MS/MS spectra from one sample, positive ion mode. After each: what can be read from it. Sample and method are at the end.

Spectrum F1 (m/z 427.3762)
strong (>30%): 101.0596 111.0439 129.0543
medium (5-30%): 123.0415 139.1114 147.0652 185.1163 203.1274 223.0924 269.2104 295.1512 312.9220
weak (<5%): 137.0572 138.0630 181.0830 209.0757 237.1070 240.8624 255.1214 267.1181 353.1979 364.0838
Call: C26H51O4+; most likely C26H50O4 as [M+H]+. No structure assigned. Confidence 0.99. RT = 5302 s.
Annotated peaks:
101.0596 C5H9O2+
111.0439 C6H7O2+
129.0543 C6H9O3+
139.1114 C9H15O+
147.0652 C6H11O4+
185.1163 C10H17O3+
203.1274 C10H19O4+
269.2104 C16H29O3+ (C10H22O lost)
Chance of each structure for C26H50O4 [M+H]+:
0.09 bis(8-methylnonyl) hexanedioate, CC(C)CCCCCCCOC(=O)CCCCC(=O)OCCCCCCCC(C)C
0.06 didecyl hexanedioate, CCCCCCCCCCOC(=O)CCCCC(=O)OCCCCCCCCCC
0.85 other

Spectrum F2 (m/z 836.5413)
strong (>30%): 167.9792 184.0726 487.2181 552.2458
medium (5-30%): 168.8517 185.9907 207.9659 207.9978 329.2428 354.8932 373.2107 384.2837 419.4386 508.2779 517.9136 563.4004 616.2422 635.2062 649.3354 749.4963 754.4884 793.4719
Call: Best ion formula, uncertain: C46H79NO10P+. RT = 5276 s

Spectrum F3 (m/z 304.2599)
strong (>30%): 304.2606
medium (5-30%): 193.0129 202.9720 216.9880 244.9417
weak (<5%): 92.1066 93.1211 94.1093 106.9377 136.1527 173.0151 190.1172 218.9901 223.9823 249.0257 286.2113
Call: Ion formula C18H35NNaO+; adduct and structure open. This ion alone may not settle the call. RT = 5326 s

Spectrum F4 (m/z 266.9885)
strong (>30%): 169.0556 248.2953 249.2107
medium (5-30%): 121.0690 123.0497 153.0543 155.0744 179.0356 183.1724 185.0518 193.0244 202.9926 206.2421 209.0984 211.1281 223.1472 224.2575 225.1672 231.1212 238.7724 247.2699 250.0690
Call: Reads as inorganic or metal-containing ion. This scan alone may not settle the call. Confidence 0.78. RT = 5333 s

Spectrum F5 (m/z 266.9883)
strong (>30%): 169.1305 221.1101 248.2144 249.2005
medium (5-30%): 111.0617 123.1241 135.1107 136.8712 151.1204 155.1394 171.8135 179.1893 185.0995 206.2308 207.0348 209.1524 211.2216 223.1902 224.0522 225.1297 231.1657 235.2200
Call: Reads as inorganic or metal-containing ion. This scan alone may not settle the call. Confidence 0.78. RT = 5267 s

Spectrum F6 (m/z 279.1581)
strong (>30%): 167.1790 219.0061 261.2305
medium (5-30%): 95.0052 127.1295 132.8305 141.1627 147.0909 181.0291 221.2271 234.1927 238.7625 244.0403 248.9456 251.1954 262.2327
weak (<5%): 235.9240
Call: Ion formula C16H23O4+; adduct and structure open. This scan alone may not settle the call. Some main peaks are unassigned, so the spectrum may be mixed. RT = 5282 s

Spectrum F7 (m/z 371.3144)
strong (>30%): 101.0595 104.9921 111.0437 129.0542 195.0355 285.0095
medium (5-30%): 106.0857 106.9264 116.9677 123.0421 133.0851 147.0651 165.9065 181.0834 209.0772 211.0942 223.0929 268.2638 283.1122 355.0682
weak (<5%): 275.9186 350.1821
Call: Tentatively Di(2-ethylhexyl) adipate, CCCCC(CC)COC(=O)CCCCC(=O)OCC(CC)CCCC or a related isomer (C22H42O4, [M+H]+). Confidence 0.68. RT = 5327 s.
Annotated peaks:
101.0595 C5H9O2+
111.0437 C6H7O2+
129.0542 C6H9O3+
147.0651 C6H11O4+
Chance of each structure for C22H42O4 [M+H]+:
0.38 Di(2-ethylhexyl) adipate, CCCCC(CC)COC(=O)CCCCC(=O)OCC(CC)CCCC
0.05 Dioctyl adipate, CCCCCCCCOC(=O)CCCCC(=O)OCCCCCCCC
0.57 other

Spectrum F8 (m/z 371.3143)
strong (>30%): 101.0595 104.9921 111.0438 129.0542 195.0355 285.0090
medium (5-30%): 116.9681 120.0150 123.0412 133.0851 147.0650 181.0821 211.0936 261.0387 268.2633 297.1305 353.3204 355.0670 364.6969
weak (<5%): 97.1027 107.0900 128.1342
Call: Tentatively Di(2-ethylhexyl) adipate, CCCCC(CC)COC(=O)CCCCC(=O)OCC(CC)CCCC or a related isomer (C22H42O4, [M+H]+). Likely class: Fatty Acyls. Confidence 0.68. RT = 5261 s.
Annotated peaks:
101.0595 C5H9O2+
111.0438 C6H7O2+
129.0542 C6H9O3+
147.0650 C6H11O4+
Chance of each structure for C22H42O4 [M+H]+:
0.38 Di(2-ethylhexyl) adipate, CCCCC(CC)COC(=O)CCCCC(=O)OCC(CC)CCCC
0.05 Dioctyl adipate, CCCCCCCCOC(=O)CCCCC(=O)OCCCCCCCC
0.57 other

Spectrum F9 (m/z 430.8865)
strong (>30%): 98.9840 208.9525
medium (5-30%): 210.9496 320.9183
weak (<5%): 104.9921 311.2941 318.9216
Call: Reads as inorganic or metal-containing ion. Confidence 0.80. RT = 5308 s

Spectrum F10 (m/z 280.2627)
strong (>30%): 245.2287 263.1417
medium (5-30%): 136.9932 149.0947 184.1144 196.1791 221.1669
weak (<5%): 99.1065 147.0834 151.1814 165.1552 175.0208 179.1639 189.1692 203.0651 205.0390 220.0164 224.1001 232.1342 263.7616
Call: Ion formula C18H34NO+; adduct and structure open. This scan alone may not settle the call. Some main peaks are unassigned, so the spectrum may be mixed. RT = 5346 s

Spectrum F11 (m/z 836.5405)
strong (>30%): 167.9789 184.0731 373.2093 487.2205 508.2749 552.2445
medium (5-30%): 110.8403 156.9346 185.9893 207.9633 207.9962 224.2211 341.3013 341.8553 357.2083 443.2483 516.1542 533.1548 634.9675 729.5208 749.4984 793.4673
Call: Best ion formula, uncertain: C46H79NO10P+. RT = 5342 s

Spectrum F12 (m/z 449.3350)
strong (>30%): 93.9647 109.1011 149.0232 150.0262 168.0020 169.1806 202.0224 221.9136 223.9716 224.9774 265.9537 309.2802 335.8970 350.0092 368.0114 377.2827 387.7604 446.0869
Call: Ion formula C26H45N2O4+; adduct and structure open. This scan alone may not settle the call. RT = 5362 s

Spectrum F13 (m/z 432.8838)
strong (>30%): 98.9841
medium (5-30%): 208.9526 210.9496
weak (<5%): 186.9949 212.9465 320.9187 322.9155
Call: Reads as inorganic or metal-containing ion. Confidence 0.80. RT = 5323 s

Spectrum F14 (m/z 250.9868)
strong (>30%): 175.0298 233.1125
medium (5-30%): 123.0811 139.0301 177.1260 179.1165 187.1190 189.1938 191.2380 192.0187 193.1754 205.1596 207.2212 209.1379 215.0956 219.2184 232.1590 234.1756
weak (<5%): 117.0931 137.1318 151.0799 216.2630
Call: Reads as inorganic or metal-containing ion. This scan alone may not settle the call. Confidence 0.78. RT = 5336 s

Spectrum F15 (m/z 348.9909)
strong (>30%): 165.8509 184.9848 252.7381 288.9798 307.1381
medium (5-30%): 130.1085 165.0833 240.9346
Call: Reads as inorganic or metal-containing ion. Confidence 0.65. RT = 5310 s

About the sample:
Organism: Mus musculus
Acquired on: LTQ Orbitrap Velos
Time: 6 days
Extract: MPLEx chloroform/methanol, lipid phase
Material: brain cortex
Method: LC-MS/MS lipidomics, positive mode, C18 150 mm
Strain: C57BL/6J
Treatment: West Nile virus E218A mutant
Project: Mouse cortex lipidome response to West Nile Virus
